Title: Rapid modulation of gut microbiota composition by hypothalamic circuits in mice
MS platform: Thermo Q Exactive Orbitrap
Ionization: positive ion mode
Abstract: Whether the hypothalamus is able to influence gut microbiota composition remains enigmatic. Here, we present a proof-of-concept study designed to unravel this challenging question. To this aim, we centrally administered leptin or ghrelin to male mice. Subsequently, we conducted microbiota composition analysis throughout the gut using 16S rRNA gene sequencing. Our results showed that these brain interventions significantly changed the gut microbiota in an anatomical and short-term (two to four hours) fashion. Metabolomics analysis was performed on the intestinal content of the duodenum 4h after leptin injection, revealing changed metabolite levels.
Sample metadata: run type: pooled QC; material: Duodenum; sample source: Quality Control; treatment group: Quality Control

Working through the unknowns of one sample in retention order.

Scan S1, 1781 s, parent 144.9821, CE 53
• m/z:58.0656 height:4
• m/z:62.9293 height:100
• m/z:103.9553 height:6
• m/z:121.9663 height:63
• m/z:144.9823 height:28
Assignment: Likely inorganic or metal-containing ion. (p = 0.80)

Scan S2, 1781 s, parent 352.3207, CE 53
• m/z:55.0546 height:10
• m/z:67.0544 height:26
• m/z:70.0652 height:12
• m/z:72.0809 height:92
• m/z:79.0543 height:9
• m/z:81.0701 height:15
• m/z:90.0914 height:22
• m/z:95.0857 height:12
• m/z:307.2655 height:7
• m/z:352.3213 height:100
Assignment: [M+H]+ of C22H41NO2; a weak lead is 2-(dimethylamino)ethyl (9Z,12Z)-octadeca-9,12-dienoate, CCCCCC=CCC=CCCCCCCCC(=O)OCCN(C)C or something close to it. Likely class: Fatty Acyls. (p = 0.55).
Annotated peaks: 352.3213 precursor; 95.0857 C7H11+; 90.0914 C4H12NO+; 81.0701 C6H9+; 79.0543 C6H7+; 72.0809 C4H10N+; 70.0652 C4H8N+; 67.0544 C5H7+; 55.0546 C4H7+
Ranked candidates for C22H41NO2 [M+H]+: 2-(dimethylamino)ethyl (9Z,12Z)-octadeca-9,12-dienoate, CCCCCC=CCC=CCCCCCCCC(=O)OCCN(C)C: 0.55; N-(1-hydroxybutan-2-yl)octadeca-9,12-dienamide, CCCCCC=CCC=CCCCCCCCC(=O)NC(CC)CO: 0.05; none of these: 0.40

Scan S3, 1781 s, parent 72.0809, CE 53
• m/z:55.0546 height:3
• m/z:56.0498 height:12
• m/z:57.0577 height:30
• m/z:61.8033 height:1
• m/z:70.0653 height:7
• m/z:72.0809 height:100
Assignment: Composition C4H10N+; not identified further. (p = 1.00).
Annotated peaks: 72.0809 precursor; 56.0498 C3H6N+ loss of CH4; 55.0546 C4H7+ loss of NH3

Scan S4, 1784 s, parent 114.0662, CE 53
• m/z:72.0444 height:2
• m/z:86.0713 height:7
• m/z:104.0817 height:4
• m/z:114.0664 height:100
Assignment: Likely Creatinine, CN1CC(=O)NC1=N (C4H7N3O, [M+H]+). (p = 0.71).
Annotated peaks: 114.0664 precursor; 86.0713 C3H8N3+ loss of CO; 72.0444 C3H6NO+ loss of CH2N2
Ranked candidates: Creatinine, CN1CC(=O)NC1=N as [M+H]+: 0.71; Creatine, CN(CC(=O)O)C(=N)N as [M+H-H2O]+: 0.05; none of these: 0.24

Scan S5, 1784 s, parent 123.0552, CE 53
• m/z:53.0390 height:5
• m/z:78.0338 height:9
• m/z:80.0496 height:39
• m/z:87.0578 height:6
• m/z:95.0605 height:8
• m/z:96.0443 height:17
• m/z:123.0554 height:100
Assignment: [M+H]+ of C6H6N2O; best candidate, uncertain: Nicotinamide, NC(=O)c1cccnc1. Likely class: Pyridines and derivatives. (p = 0.63).
Annotated peaks: 123.0554 precursor; 96.0443 C5H6NO+ loss of HCN; 95.0605 C5H7N2+ loss of CO; 80.0496 C5H6N+ loss of HNCO; 78.0338 C5H4N+ loss of CH3NO; 53.0390 C4H5+ loss of C2H2N2O
Ranked candidates for C6H6N2O [M+H]+: Nicotinamide, NC(=O)c1cccnc1: 0.63; none of these: 0.37

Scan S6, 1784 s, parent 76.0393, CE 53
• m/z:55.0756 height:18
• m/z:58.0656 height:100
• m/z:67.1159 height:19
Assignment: Tentative composition C2H6NO2+. This scan alone may not settle the call. Some main peaks are unassigned, so the spectrum may be mixed.

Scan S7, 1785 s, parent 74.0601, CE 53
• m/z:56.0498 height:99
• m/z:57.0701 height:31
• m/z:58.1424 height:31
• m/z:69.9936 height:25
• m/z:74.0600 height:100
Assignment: Ion C3H8NO+, likely [M+H]+ of C3H7NO; structure open. (p = 0.77) The spectrum may be mixed.
Annotated peaks: 74.0600 precursor; 56.0498 C3H6N+ loss of H2O
Ranked candidates for C3H7NO [M+H]+: Acetone oxime, CC(C)=NO: 0.14; 2-aminoprop-2-en-1-ol, C=C(N)CO: 0.03; none of these: 0.83

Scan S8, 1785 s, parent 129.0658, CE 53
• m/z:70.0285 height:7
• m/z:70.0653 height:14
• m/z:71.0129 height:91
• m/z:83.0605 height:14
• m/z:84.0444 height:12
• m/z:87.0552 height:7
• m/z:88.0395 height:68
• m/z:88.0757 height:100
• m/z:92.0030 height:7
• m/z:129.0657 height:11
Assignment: Composition C5H9N2O2+; not identified further. (p = 1.00).
Annotated peaks: 129.0657 precursor; 88.0395 C3H6NO2+ loss of C2H3N; 87.0552 C3H7N2O+ loss of C2H2O; 84.0444 C4H6NO+ loss of CH3NO; 83.0605 C4H7N2+ loss of CH2O2; 71.0129 C3H3O2+ loss of C2H6N2; 70.0653 C4H8N+ loss of CHNO2; 70.0285 C3H4NO+ loss of C2H5NO

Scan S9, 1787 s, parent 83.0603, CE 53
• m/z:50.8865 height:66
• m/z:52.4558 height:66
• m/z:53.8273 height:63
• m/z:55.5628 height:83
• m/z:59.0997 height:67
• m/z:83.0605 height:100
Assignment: Composition C4H7N2+; not identified further. This scan alone may not settle the call. Some main peaks are unassigned, so the spectrum may be mixed.

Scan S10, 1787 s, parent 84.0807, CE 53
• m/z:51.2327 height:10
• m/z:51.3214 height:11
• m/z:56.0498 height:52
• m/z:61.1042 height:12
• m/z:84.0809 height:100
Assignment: Composition C5H10N+; not identified further. This scan alone may not settle the call. (p = 0.98) The spectrum may be mixed.
Annotated peaks: 84.0809 precursor; 56.0498 C3H6N+ loss of C2H4
Ranked candidates for C5H9N [M+H]+: Pentanenitrile, CCCCC#N: 0.09; 2-Methylbutyronitrile, CCC(C)C#N: 0.04; none of these: 0.87

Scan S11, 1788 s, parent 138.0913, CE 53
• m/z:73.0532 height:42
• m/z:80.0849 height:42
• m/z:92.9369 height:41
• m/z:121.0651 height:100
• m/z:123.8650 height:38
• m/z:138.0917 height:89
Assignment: Ion C8H12NO+, likely [M+H]+ of C8H11NO; structure open. (p = 0.77).
Annotated peaks: 138.0917 precursor; 121.0651 C8H9O+ loss of NH3
Ranked candidates for C8H11NO [M+H]+: Tyramine, NCCc1ccc(O)cc1: 0.27; 1-(furan-3-yl)-2-methylprop-2-en-1-amine, C=C(C)C(N)c1ccoc1: 0.04; none of these: 0.69

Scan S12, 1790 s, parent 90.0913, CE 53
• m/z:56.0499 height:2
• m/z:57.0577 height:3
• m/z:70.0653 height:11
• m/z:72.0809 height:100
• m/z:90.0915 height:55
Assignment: Likely Dimethylethanolamine, CN(C)CCO (C4H11NO, [M+H]+). Likely class: Organonitrogen compounds. (p = 0.77).
Annotated peaks: 90.0915 precursor; 72.0809 C4H10N+ loss of H2O
Ranked candidates for C4H11NO [M+H]+: Dimethylethanolamine, CN(C)CCO: 0.77; none of these: 0.23

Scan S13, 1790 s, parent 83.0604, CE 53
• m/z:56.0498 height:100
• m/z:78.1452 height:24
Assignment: [M+H]+ of C4H6N2; best candidate, uncertain: Fomepizole, Cc1cn[nH]c1. Likely class: Azoles. This scan alone may not settle the call. (p = 0.64).
Annotated peaks: 56.0498 C3H6N+ loss of HCN
Ranked candidates for C4H6N2 [M+H]+: Fomepizole, Cc1cn[nH]c1: 0.64; 4-methylimidazole, Cc1cnc[nH]1: 0.05; none of these: 0.31

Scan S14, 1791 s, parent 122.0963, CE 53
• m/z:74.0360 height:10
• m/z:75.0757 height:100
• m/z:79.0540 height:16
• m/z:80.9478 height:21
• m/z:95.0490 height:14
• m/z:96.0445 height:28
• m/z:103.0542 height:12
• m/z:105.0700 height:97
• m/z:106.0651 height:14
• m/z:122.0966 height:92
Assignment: [M+H]+ of C8H11N; best candidate, uncertain: Phenethylamine, NCCc1ccccc1.

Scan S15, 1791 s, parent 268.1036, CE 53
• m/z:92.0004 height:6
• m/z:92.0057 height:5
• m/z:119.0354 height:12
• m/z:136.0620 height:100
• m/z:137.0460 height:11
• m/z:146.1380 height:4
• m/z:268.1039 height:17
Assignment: Likely Adenosine, Nc1ncnc2c1ncn2C1OC(CO)C(O)C1O (C10H13N5O4, [M+H]+). (p = 0.84).
Annotated peaks: 268.1039 precursor; 137.0460 C5H5N4O+; 136.0620 C5H6N5+ protonated adenine; 119.0354 C5H3N4+
Ranked candidates for C10H13N5O4 [M+H]+: Adenosine, Nc1ncnc2c1ncn2C1OC(CO)C(O)C1O: 0.84; none of these: 0.16

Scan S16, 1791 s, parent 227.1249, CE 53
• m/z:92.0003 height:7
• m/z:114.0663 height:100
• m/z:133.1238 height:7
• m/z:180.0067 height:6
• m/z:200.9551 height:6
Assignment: Tentative composition C8H15N6O2+. This ion alone may not settle the call. (p = 0.69).
Annotated peaks: 114.0663 C4H8N3O+

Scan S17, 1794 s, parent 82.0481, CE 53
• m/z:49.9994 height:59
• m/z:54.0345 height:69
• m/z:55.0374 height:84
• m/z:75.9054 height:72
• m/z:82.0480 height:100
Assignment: Composition C4H5N2+; not identified further. What was isolated is the M+1 isotope of that ion.

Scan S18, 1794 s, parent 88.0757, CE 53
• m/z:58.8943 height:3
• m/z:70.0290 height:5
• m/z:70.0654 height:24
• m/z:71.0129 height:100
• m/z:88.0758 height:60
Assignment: Composition C4H10NO+; not identified further. This scan alone may not settle the call. The spectrum may be mixed.

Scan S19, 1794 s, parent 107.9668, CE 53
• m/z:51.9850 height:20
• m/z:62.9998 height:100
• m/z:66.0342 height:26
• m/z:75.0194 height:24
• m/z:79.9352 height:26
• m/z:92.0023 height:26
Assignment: No confident formula. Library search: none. The spectrum may be mixed.

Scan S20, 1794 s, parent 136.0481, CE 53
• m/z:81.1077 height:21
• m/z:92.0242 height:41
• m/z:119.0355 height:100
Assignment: Composition C4H7N3NaO+; not identified further. This ion alone may not settle the call. The spectrum may be mixed.

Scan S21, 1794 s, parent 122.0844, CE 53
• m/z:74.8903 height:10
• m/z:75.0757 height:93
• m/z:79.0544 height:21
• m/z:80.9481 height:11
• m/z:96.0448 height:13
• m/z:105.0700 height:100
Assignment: By mass alone: 79.0544 C6H7+. No confident formula. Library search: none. The spectrum may be mixed.

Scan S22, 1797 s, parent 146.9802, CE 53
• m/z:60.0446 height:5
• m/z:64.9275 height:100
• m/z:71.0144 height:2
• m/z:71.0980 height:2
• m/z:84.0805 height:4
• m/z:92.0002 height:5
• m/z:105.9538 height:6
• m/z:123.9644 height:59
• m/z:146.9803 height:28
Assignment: Likely inorganic or metal-containing ion. (p = 0.80)

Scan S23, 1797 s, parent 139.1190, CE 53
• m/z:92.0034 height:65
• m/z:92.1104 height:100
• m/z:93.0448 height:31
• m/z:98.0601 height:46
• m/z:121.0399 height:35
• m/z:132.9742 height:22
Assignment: No confident formula. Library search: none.

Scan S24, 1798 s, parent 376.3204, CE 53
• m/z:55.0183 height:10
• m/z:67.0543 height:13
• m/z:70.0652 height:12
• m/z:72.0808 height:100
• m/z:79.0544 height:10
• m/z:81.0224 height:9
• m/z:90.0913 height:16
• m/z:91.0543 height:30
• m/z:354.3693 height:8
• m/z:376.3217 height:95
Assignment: [M+H]+ of C24H41NO2; a weak lead is CCCCCC=CCC=CCC=CCC=CCCCC(=O)OCCN(C)C or something close to it. (p = 0.52).
Annotated peaks: 376.3217 precursor; 91.0543 C7H7+; 90.0913 C4H12NO+; 79.0544 C6H7+; 72.0808 C4H10N+; 70.0652 C4H8N+; 67.0543 C5H7+; 55.0183 C3H3O+
Ranked candidates for C24H41NO2 [M+H]+: CCCCCC=CCC=CCC=CCC=CCCCC(=O)OCCN(C)C: 0.47; CCCCCCC#CC1CCCC1CC=CCCCC(=O)OCCN(C)C: 0.14; N-(4-hydroxybutyl)icosa-5,8,11,14-tetraenamide, CCCCCC=CCC=CCC=CCC=CCCCC(=O)NCCCCO: 0.07; none of these: 0.32

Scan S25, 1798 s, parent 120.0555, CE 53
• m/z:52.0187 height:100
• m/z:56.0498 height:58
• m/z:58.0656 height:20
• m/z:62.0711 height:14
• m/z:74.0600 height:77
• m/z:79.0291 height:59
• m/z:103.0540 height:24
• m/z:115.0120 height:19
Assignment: Composition C6H6N3+; not identified further. This scan alone may not settle the call. The spectrum may be mixed.

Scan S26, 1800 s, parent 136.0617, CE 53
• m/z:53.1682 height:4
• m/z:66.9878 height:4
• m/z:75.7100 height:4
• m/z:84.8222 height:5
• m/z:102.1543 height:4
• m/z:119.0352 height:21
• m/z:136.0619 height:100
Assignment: Composition C5H6N5+; not identified further. This scan alone may not settle the call.

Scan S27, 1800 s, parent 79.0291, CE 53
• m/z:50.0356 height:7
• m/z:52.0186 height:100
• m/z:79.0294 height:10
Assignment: Ion C4H3N2+, likely [M+H]+ of C4H2N2; structure open. This scan alone may not settle the call. (p = 0.78).
Annotated peaks: 79.0294 precursor; 52.0186 C3H2N+ loss of HCN

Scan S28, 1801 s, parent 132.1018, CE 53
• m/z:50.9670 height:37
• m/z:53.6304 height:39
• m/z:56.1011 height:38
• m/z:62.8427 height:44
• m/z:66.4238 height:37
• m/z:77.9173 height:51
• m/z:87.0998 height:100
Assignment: Composition C6H14NO2+; not identified further. Some main peaks are unassigned, so the spectrum may be mixed.

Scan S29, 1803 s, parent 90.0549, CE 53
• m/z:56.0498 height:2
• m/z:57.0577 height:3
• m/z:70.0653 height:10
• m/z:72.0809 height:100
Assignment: Composition C3H8NO2+; not identified further. Some main peaks are unassigned, so the spectrum may be mixed. The spectrum may be mixed.

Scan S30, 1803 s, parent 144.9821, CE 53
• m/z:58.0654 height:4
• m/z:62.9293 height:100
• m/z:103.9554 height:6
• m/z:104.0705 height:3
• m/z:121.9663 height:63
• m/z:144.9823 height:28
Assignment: Likely inorganic or metal-containing ion. (p = 0.80)
